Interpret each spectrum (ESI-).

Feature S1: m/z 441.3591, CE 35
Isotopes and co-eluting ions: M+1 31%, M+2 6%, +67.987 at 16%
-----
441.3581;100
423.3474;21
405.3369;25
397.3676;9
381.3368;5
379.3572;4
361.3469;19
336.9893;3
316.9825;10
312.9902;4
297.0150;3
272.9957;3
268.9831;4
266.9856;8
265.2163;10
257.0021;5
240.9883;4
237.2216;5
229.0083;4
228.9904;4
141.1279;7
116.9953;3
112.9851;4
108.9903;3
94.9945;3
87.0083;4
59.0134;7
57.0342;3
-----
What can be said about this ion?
Best ion formula, uncertain: C26H49O5-. Eluted at 10.7 min.

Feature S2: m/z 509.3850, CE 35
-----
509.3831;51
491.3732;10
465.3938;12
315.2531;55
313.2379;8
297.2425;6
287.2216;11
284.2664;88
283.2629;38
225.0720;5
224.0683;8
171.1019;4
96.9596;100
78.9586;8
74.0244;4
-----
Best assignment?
Best ion formula, uncertain: C30H53O6-. Another ion of the same compound would help confirm this. Some main peaks are unassigned, so the spectrum may be mixed. The spectrum may be mixed. Eluted at 10.7 min.

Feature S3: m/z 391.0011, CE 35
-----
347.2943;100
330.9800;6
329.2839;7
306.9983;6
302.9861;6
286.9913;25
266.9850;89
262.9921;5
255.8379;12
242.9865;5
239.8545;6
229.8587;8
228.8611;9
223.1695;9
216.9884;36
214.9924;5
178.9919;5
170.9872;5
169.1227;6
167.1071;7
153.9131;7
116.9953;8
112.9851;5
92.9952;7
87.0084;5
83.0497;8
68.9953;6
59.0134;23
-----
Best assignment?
Unknown. The spectrum may be mixed. Eluted at 10.8 min.

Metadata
Organism or sample type: Homo sapiens
MS platform: Thermo Orbitrap Fusion Lumos Tribrid
Method: reversed-phase negative
Clinical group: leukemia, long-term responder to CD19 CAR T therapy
Time: day 28 after CAR T infusion
Treatment: CD19 CAR T cell therapy
Material: bone marrow serum
This injection: outcome: Long-term responders
Project: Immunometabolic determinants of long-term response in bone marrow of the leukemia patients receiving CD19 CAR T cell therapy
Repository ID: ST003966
